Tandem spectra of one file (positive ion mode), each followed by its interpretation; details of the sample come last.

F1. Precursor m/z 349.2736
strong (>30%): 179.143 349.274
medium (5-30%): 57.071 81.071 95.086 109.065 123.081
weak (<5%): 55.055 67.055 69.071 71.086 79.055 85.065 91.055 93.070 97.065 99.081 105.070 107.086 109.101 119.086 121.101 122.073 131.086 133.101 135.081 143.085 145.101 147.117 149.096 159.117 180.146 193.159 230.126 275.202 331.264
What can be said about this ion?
Tentatively 12,15-Epoxy-13,14-dimethyleicosa-10,12,14-trienoic acid, CCCCCc1oc(C=CCCCCCCCCC(=O)O)c(C)c1C or a related isomer (C22H36O3, [M+H]+). Likely class: Fatty Acyls. CE 27.5.
Ranked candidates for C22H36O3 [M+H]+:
12,15-Epoxy-13,14-dimethyleicosa-10,12,14-trienoic acid, CCCCCc1oc(C=CCCCCCCCCC(=O)O)c(C)c1C (0.55)
not listed (0.45)
Assigned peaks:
57.071: C4H9+
67.055: C5H7+
69.071: C5H9+
79.055: C6H7+
81.071: C6H9+
93.070: C7H9+
95.086: C7H11+
105.070: C8H9+
107.086: C8H11+
109.065: C7H9O+
123.081: C8H11O+
135.081: C9H11O+
179.143: C12H19O+
349.274: precursor

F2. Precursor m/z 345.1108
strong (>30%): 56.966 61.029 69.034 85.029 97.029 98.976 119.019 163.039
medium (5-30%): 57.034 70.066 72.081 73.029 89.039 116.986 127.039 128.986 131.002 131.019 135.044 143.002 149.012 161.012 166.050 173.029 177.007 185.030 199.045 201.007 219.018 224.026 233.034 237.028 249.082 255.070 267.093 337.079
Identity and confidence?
Fragments with one fitting formula: 127.039 C6H7O3+, 97.029 C5H5O2+, 89.039 C7H5+. CE 27.5.

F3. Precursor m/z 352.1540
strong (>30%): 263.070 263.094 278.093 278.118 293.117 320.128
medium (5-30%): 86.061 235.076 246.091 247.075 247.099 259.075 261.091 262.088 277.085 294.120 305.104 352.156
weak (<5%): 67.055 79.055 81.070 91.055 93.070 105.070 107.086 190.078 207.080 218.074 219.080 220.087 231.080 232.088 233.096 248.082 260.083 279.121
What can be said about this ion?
Tentative composition C21H22NO4+. CE 27.5.
Assigned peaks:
67.055: C5H7+
79.055: C6H7+
86.061: C4H8NO+
207.080: C15H11O+
219.080: C16H11O+
231.080: C17H11O+
235.076: C16H11O2+
246.091: C17H12NO+
247.075: C17H11O2+
247.099: C17H13NO+•
259.075: C18H11O2+ (loss of C3H11NO2)
261.091: C18H13O2+ (loss of C3H9NO2)
263.094: C17H13NO2+•
277.085: C18H13O3+ (loss of C3H9NO)
278.118: C18H16NO2+ (loss of C3H6O2)
293.117: C19H17O3+ (loss of C2H5NO)
305.104: C19H15NO3+•
320.128: C20H18NO3+ (loss of CH4O)
352.156: precursor

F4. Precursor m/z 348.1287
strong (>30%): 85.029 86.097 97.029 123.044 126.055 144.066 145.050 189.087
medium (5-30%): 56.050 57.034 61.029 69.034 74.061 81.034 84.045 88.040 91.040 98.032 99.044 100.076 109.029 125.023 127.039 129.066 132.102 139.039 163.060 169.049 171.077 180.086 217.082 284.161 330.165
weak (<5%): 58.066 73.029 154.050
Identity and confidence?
Precursor loses C8H13NO5 to 145.050. Fragments with one fitting formula: 171.077 C7H11N2O3+, 163.060 C6H11O5+, 145.050 C6H9O4+, 144.066 C6H10NO3+, 139.039 C7H7O3+, 132.102 C6H14NO2+, 129.066 C5H9N2O2+, 127.039 C6H7O3+, 126.055 C6H8NO2+, 125.023 C6H5O3+, 123.044 C7H7O2+, 109.029 C6H5O2+, 100.076 C5H10NO+, 99.044 C5H7O2+, 97.029 C5H5O2+, 91.040 C3H7O3+, 81.034 C5H5O+. CE 27.5.

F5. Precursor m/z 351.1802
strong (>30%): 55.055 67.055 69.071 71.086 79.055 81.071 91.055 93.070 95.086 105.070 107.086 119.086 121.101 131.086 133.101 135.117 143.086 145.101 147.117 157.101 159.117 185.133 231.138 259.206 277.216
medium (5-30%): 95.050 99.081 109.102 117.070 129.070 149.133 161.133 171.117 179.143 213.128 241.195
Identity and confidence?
Precursor loses C6H12O6 to 171.117. Fragments with one fitting formula: 171.117 C13H15+, 161.133 C12H17+, 159.117 C12H15+, 157.101 C12H13+, 149.133 C11H17+, 147.117 C11H15+, 145.101 C11H13+, 143.086 C11H11+, 135.117 C10H15+, 133.101 C10H13+, 131.086 C10H11+, 129.070 C10H9+, 121.101 C9H13+, 119.086 C9H11+, 117.070 C9H9+, 109.102 C8H13+, 107.086 C8H11+, 105.070 C8H9+, 99.081 C6H11O+, 95.086 C7H11+, 93.070 C7H9+, 91.055 C7H7+. CE 27.5.

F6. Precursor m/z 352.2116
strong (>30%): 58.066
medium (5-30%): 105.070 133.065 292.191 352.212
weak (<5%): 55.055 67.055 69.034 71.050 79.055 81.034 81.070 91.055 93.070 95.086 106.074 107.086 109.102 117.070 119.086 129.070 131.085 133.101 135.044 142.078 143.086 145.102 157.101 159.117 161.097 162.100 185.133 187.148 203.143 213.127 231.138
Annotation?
Ion C19H30NO5+, likely [M+H]+ of C19H29NO5; structure open. CE 27.5.
Assigned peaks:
58.066: C3H8N+
105.070: C8H9+
133.065: C9H9O+
292.191: C17H26NO3+ (loss of C2H4O2)
352.212: precursor

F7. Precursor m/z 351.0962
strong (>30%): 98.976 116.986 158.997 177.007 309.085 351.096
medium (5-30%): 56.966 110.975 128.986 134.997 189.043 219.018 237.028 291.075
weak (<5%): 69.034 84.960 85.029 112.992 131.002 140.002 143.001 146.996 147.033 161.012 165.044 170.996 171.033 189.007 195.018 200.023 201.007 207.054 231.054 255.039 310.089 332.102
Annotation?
Probably not a sample metabolite as such: calcium adduct ion, CaC12H23O9+. CE 27.5.

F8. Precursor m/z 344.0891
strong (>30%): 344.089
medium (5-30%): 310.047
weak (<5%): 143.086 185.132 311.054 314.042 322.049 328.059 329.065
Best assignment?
Ion C19H15NNaO4+, likely [M+Na]+ of C19H15NO4; structure open. CE 27.5.
Ranked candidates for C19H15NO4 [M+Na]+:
Cepharadione B, COc1cc2c3c(cc4ccccc4c3c1OC)N(C)C(=O)C2=O (0.44)
not listed (0.56)
Assigned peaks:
143.086: C11H11+
314.042: C17H9NNaO4+ (loss of C2H6)
328.059: C18H11NNaO4+ (loss of CH4)
344.089: precursor

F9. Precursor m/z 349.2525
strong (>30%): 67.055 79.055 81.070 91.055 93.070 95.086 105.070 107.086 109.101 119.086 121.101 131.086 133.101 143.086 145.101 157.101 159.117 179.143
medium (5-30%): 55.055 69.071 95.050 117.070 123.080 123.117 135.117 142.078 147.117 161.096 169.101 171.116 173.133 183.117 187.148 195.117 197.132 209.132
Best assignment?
Ranked ion formulas (unconfirmed): C25H33O+ (score 0.80, explains 78%). Assuming C25H33O+: main product ions: 209.132 C16H17+, 197.132 C15H17+, 195.117 C15H15+, 187.148 C14H19+, 183.117 C14H15+, 179.143 C12H19O+, 173.133 C13H17+, 171.116 C13H15+, 169.101 C13H13+, 161.096 C11H13O+, 159.117 C12H15+, 157.101 C12H13+, 147.117 C11H15+, 145.101 C11H13+, 143.086 C11H11+, 135.117 C10H15+, 133.101 C10H13+, 131.086 C10H11+, 123.117 C9H15+, 123.080 C8H11O+, 121.101 C9H13+, 119.086 C9H11+, 117.070 C9H9+, 109.101 C8H13+, 107.086 C8H11+, 105.070 C8H9+, 95.086 C7H11+, 95.050 C6H7O+, 93.070 C7H9+, 91.055 C7H7+, 81.070 C6H9+, 79.055 C6H7+, 69.071 C5H9+, 67.055 C5H7+, 55.055 C4H7+. CE 27.5.

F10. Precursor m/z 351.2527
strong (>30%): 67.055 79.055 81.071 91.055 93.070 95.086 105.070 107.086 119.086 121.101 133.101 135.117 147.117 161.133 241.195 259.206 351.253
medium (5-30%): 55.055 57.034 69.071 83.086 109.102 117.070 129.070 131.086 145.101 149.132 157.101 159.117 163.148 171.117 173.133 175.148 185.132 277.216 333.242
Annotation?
Ion C21H35O4+, likely [M+H]+ of C21H34O4; structure open. CE 27.5.
Assigned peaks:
55.055: C4H7+
57.034: C3H5O+
67.055: C5H7+
69.071: C5H9+
79.055: C6H7+
81.071: C6H9+
83.086: C6H11+
91.055: C7H7+
93.070: C7H9+
95.086: C7H11+
105.070: C8H9+
107.086: C8H11+
109.102: C8H13+
117.070: C9H9+
119.086: C9H11+
121.101: C9H13+
129.070: C10H9+
131.086: C10H11+
133.101: C10H13+
135.117: C10H15+
145.101: C11H13+
147.117: C11H15+
149.132: C11H17+
157.101: C12H13+
159.117: C12H15+
161.133: C12H17+
163.148: C12H19+
171.117: C13H15+
173.133: C13H17+
175.148: C13H19+
185.132: C14H17+
241.195: C18H25+
259.206: C18H27O+ (loss of C3H8O3)
277.216: C18H29O2+ (loss of C3H6O2)
351.253: precursor

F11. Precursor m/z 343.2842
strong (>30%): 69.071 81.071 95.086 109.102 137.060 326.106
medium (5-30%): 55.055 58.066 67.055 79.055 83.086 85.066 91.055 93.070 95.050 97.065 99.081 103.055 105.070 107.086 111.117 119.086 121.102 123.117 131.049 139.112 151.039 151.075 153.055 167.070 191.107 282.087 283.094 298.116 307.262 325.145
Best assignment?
Ion C20H39O4+, likely [M+H]+ of C20H38O4; structure open. CE 27.5.
Assigned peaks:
55.055: C4H7+
67.055: C5H7+
69.071: C5H9+
79.055: C6H7+
81.071: C6H9+
83.086: C6H11+
85.066: C5H9O+
91.055: C7H7+
93.070: C7H9+
95.050: C6H7O+
95.086: C7H11+
97.065: C6H9O+
99.081: C6H11O+
103.055: C8H7+
105.070: C8H9+
107.086: C8H11+
109.102: C8H13+
111.117: C8H15+
119.086: C9H11+
121.102: C9H13+
123.117: C9H15+
137.060: C8H9O2+
139.112: C9H15O+
151.075: C9H11O2+

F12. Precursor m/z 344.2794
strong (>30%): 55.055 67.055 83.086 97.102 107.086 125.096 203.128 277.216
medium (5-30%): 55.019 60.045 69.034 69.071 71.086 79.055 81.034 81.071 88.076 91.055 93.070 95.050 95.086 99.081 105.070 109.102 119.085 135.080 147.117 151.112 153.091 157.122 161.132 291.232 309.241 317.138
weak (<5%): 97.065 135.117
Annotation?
Ion C19H38NO4+, likely [M+NH4]+ of C19H34O4; structure open. Likely class: Fatty Acyls. CE 27.5.
Assigned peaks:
55.019: C3H3O+
55.055: C4H7+
67.055: C5H7+
69.034: C4H5O+
69.071: C5H9+
71.086: C5H11+
79.055: C6H7+
81.034: C5H5O+
81.071: C6H9+
83.086: C6H11+
91.055: C7H7+
93.070: C7H9+
95.050: C6H7O+
95.086: C7H11+
97.065: C6H9O+
97.102: C7H13+
99.081: C6H11O+
105.070: C8H9+
107.086: C8H11+
109.102: C8H13+
119.085: C9H11+
125.096: C8H13O+
135.080: C9H11O+
135.117: C10H15+
147.117: C11H15+
151.112: C10H15O+
153.091: C9H13O2+
157.122: C9H17O2+
161.132: C12H17+
203.128: C10H19O4+
277.216: C18H29O2+ (loss of CH9NO2)
291.232: C19H31O2+ (loss of 2 H2O + NH3)

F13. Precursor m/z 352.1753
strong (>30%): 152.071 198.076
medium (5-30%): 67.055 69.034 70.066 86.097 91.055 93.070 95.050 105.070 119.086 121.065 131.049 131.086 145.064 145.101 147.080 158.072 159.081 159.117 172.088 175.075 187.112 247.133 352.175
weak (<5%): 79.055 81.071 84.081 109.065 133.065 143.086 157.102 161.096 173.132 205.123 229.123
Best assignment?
Ion C18H26NO6+, likely [M+H]+ of C18H25NO6; structure open. CE 27.5.
Assigned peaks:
67.055: C5H7+
69.034: C4H5O+
70.066: C4H8N+
79.055: C6H7+
81.071: C6H9+
84.081: C5H10N+
86.097: C5H12N+
91.055: C7H7+
93.070: C7H9+
95.050: C6H7O+
105.070: C8H9+
109.065: C7H9O+
119.086: C9H11+
121.065: C8H9O+
131.049: C9H7O+
131.086: C10H11+
133.065: C9H9O+
143.086: C11H11+
145.064: C10H9O+
145.101: C11H13+
147.080: C10H11O+
152.071: C8H10NO2+
157.102: C12H13+
159.081: C11H11O+
159.117: C12H15+
161.096: C11H13O+
173.132: C13H17+
175.075: C11H11O2+
187.112: C13H15O+
198.076: C9H12NO4+
205.123: C13H17O2+
229.123: C15H17O2+
247.133: C15H19O3+
352.175: precursor

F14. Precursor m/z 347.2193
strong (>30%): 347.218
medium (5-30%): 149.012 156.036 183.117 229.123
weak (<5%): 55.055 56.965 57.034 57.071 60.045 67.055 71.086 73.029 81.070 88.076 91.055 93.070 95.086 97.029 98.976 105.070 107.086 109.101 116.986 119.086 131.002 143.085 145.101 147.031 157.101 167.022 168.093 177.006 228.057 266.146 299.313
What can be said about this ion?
Tentative composition C19H32NaO4+. This spectrum alone may not be enough to confirm it. CE 27.5.
Assigned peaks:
55.055: C4H7+
57.034: C3H5O+
57.071: C4H9+
67.055: C5H7+
71.086: C5H11+
73.029: C3H5O2+
81.070: C6H9+
91.055: C7H7+
93.070: C7H9+
95.086: C7H11+
97.029: C5H5O2+
105.070: C8H9+
107.086: C8H11+
109.101: C8H13+
119.086: C9H11+
143.085: C11H11+
145.101: C11H13+
157.101: C12H13+
168.093: C13H12+•
183.117: C14H15+
347.218: precursor

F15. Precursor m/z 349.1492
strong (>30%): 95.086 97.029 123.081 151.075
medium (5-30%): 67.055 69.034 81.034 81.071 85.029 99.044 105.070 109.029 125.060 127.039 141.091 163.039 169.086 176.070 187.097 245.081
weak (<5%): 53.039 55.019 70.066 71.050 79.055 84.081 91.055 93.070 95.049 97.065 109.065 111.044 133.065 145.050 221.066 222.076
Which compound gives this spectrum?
Ion C15H25O9+, likely [M+H]+ of C15H24O9; structure open. CE 27.5.
Assigned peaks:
53.039: C4H5+
55.019: C3H3O+
67.055: C5H7+
69.034: C4H5O+
79.055: C6H7+
81.034: C5H5O+
81.071: C6H9+
85.029: C4H5O2+
93.070: C7H9+
95.086: C7H11+
97.029: C5H5O2+
97.065: C6H9O+
99.044: C5H7O2+
105.070: C8H9+
109.029: C6H5O2+
123.081: C8H11O+
125.060: C7H9O2+
127.039: C6H7O3+
133.065: C9H9O+
141.091: C8H13O2+
145.050: C6H9O4+
151.075: C9H11O2+
163.039: C9H7O3+
169.086: C9H13O3+
187.097: C9H15O4+
245.081: C14H13O4+

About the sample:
Source given for the study: Liriodendron chinense
Acquired on: Q Exactive
Data set: Reference metabolome of Liriodendron chinense, several tissues, redundant spectra removed
